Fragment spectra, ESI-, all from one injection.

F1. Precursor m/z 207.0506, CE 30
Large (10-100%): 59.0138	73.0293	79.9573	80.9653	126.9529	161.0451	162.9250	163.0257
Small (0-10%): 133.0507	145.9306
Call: Ion formula C7H11O7-; adduct and structure open. Observed at 1.1 min.

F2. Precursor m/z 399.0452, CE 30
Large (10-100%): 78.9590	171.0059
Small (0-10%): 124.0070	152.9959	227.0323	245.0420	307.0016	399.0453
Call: Tentatively bis(glycerophospho)glycerol, O=P(O)(OCC(O)CO)OCC(O)COP(=O)(O)OCC(O)CO (C9H22O13P2, [M-H]-). (p = 0.64). Observed at 0.9 min.
Structure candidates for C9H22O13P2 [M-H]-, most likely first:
- bis(glycerophospho)glycerol, O=P(O)(OCC(O)CO)OCC(O)COP(=O)(O)OCC(O)CO (0.64)
- O=P(O)(OCC(O)CO)OP(=O)(OCC(O)CO)OCC(O)CO (0.03)
- something else (0.33)

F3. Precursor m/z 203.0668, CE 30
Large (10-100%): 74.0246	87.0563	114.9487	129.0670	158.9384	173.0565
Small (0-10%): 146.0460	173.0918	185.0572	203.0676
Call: [M-H]- of C7H12N2O5; a weak lead is 2-[[(2S)-2-acetamido-3-hydroxypropanoyl]amino]acetic acid, CC(=O)NC(CO)C(=O)NCC(=O)O or something close to it. Likely class: Carboxylic acids and derivatives. (p = 0.52). Observed at 0.9 min.
Structure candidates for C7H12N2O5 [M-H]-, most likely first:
- 2-[[(2S)-2-acetamido-3-hydroxypropanoyl]amino]acetic acid, CC(=O)NC(CO)C(=O)NCC(=O)O (0.52)
- 2-[(2-acetamidoacetyl)amino]-3-hydroxypropanoic acid, CC(=O)NCC(=O)NC(CO)C(=O)O (0.04)
- something else (0.44)

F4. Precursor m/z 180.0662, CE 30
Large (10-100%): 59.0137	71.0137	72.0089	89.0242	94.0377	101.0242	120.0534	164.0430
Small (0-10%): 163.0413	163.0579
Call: Ion C9H10NO3-, likely [M-H]- of C9H11NO3; structure open. Much of the strong signal is not assigned to this ion. Observed at 1.0 min.

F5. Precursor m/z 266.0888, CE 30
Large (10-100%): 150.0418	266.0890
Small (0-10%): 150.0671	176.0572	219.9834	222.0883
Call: [M-H]- of C10H13N5O4, probably 2'-Deoxyguanosine, N=c1nc(O)c2ncn(C3CC(O)C(CO)O3)c2[nH]1. Likely class: Purine nucleosides. (p = 0.80). Observed at 1.0 min.
Structure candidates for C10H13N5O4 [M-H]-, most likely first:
- 2'-Deoxyguanosine, N=c1nc(O)c2ncn(C3CC(O)C(CO)O3)c2[nH]1 (0.80)
- something else (0.20)

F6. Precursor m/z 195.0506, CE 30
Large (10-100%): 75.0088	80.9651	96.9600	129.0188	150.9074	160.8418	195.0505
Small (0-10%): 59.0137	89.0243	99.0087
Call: Ion formula C6H11O7-; adduct and structure open. Much of the strong signal is not assigned to this ion. The spectrum may be mixed. Observed at 0.9 min.

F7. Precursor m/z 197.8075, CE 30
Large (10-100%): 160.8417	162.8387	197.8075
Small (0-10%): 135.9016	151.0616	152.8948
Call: Reads as inorganic or metal-containing ion. (p = 0.80). Observed at 0.9 min.

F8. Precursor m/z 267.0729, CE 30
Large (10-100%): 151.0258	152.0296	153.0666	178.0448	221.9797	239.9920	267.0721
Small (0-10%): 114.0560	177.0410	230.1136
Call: Ion C10H11N4O5-, likely [M-H]- of C10H12N4O5; structure open. Much of the strong signal is not assigned to this ion. Observed at 1.2 min.

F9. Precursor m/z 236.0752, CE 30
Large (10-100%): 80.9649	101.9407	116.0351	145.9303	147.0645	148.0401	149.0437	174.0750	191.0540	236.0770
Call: Ion formula C11H11N2O4-; adduct and structure open. What was isolated is the M+1 isotope of that ion. Observed at 1.2 min.

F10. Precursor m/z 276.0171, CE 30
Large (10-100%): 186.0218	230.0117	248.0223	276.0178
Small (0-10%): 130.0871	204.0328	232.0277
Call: Best ion formula, uncertain: C9H10NO7S-. (p = 0.67). Observed at 1.1 min.

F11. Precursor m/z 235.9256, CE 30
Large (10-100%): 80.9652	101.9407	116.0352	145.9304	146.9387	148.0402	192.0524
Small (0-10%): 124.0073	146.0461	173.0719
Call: Reads as inorganic or metal-containing ion. A better scan would help confirm this. (p = 0.78). Observed at 1.0 min.

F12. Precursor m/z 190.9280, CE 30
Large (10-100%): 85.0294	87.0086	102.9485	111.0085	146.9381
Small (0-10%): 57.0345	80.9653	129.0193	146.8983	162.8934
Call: Reads as inorganic or metal-containing ion. (p = 0.80) The spectrum may be mixed. Observed at 1.0 min.

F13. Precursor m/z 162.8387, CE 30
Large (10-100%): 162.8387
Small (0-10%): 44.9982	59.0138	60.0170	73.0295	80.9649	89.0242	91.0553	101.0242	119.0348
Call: Unknown. Observed at 0.9 min.

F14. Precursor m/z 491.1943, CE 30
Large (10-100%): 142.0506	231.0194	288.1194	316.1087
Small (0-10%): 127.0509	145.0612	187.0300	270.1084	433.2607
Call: Unknown. Observed at 1.1 min.

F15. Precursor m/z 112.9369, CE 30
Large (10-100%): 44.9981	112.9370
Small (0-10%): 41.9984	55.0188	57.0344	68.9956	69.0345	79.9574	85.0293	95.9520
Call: No confident match or formula. The spectrum may be mixed. Observed at 1.0 min.

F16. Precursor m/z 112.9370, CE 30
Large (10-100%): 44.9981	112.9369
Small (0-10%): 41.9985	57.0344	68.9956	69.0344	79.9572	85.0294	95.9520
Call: Not annotated. Observed at 1.2 min.

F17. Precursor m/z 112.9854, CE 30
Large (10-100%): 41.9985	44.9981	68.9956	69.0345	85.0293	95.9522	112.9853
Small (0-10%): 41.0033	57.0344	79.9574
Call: Ion C2F3O2-, likely [M-H]- of C2HF3O2; structure open. The spectrum may be mixed. Observed at 1.0 min.

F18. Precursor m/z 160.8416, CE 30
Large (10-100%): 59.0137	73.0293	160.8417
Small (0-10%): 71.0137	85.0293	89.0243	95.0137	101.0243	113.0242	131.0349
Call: Unassigned. Observed at 0.9 min.

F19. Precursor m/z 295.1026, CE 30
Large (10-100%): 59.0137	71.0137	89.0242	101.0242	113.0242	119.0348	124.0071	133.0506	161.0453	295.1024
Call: Ion C11H19O9-, likely [M-H]- of C11H20O9; structure open. (p = 0.83). Observed at 1.0 min.
Structure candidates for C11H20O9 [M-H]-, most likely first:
- OCC1OC(OC2COC(O)C(O)C2)C(O)C(O)C1O (0.15)
- OCC1OC(OCC2OCC(O)C2O)C(O)C(O)C1O (0.06)
- OCC1OC(CO)C(OC2OCC(O)C(O)C2O)C1O (0.06)
- OCC1OC(OC2COCC(O)C2O)C(O)C(O)C1O (0.03)
- something else (0.70)

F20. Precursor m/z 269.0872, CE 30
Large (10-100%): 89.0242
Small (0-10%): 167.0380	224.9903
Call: Best ion formula, uncertain: C9H17O9-. (p = 0.83). Observed at 1.0 min.

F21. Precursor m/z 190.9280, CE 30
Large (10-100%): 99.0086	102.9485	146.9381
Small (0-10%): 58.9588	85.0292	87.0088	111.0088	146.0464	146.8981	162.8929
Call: Reads as inorganic or metal-containing ion. (p = 0.80). Observed at 1.2 min.

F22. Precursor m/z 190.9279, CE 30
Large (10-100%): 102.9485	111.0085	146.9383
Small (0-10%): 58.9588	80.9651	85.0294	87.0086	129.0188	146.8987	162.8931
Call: Reads as inorganic or metal-containing ion. (p = 0.80). Observed at 1.1 min.

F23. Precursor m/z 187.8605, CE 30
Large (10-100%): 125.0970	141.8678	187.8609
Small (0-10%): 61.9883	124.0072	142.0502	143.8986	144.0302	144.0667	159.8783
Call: Reads as inorganic or metal-containing ion. (p = 0.80). Observed at 0.9 min.

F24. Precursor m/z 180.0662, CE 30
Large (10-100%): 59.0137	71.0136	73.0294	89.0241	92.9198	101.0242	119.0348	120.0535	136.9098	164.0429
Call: Ion C9H10NO3-, likely [M-H]- of C9H11NO3; structure open. (p = 0.74). Observed at 1.0 min.
Structure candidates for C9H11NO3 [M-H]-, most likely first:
- Tyrosine, NC(Cc1ccc(O)cc1)C(=O)O (0.41)
- something else (0.59)

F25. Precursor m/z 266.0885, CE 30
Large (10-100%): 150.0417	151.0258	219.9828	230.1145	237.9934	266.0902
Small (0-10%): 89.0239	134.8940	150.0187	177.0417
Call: Tentatively 2'-Deoxyguanosine, N=c1nc(O)c2ncn(C3CC(O)C(CO)O3)c2[nH]1 (C10H13N5O4, [M-H]-). The spectrum may be mixed. Observed at 1.2 min.

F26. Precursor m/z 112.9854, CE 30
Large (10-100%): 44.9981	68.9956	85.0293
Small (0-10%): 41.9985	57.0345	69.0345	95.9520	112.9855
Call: Ion C2F3O2-, likely [M-H]- of C2HF3O2; structure open. Much of the strong signal is not assigned to this ion. Observed at 0.9 min.

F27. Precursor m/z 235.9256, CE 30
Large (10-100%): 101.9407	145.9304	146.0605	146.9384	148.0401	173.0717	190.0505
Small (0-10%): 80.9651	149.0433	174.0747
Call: Reads as inorganic or metal-containing ion. A better scan would help confirm this. (p = 0.78). Observed at 1.2 min.

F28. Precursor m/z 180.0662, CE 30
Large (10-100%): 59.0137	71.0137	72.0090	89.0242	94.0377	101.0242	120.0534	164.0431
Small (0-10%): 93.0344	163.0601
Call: Ion C9H10NO3-, likely [M-H]- of C9H11NO3; structure open. Much of the strong signal is not assigned to this ion. Observed at 1.0 min.

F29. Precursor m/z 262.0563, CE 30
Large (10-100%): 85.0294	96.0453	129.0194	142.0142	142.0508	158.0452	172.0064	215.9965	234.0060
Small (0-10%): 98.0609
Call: Best ion formula, uncertain: C9H12NO8-. Much of the strong signal is not assigned to this ion. The spectrum may be mixed. Observed at 0.9 min.

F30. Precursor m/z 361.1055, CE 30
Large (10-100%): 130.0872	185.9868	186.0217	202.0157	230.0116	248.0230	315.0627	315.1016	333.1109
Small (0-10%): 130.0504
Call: Neutral losses: CO to 333.1109, C2H6O to 315.0627. Observed at 1.1 min.

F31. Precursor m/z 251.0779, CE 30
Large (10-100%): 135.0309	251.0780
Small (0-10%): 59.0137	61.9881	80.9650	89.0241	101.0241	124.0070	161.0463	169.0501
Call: Ion formula C10H11N4O4-; adduct and structure open. A better scan would help confirm this. (p = 0.98). Observed at 1.2 min.

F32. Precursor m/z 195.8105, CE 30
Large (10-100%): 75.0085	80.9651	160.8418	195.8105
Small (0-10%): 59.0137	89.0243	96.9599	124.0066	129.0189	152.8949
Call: Reads as inorganic or metal-containing ion. A better scan would help confirm this. (p = 0.76). Observed at 0.9 min.

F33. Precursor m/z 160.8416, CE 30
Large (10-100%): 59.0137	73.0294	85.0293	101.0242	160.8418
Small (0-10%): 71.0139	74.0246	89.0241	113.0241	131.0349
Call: No confident match or formula. The spectrum may be mixed. Observed at 1.2 min.

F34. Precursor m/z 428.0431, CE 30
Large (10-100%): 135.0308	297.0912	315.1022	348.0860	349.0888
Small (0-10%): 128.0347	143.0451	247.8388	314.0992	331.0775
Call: Ion C12H18N3O10S2-, likely [M-H]- of C12H19N3O10S2; structure open. Likely class: Carboxylic acids and derivatives. A better scan would help confirm this. (p = 0.92). Observed at 1.0 min.
Structure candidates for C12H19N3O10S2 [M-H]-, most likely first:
- CC(=O)NC(CCC(=O)NC(CSS(=O)(=O)O)C(=O)NCC(=O)O)C(=O)O (in silico) (0.20)
- something else (0.80)

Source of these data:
Species: Mus musculus
Mass spectrometer: Thermo Orbitrap Exploris 120
Study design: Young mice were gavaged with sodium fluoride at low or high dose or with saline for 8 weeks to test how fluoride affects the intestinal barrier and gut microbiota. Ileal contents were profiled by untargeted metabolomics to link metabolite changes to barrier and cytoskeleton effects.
This injection: extract: 80% methanol-water; material: ileal contents; strain: C57BL/6J; treatment: sodium fluoride (gavage); time: 8 weeks; dose: 12 mg/kg
Title: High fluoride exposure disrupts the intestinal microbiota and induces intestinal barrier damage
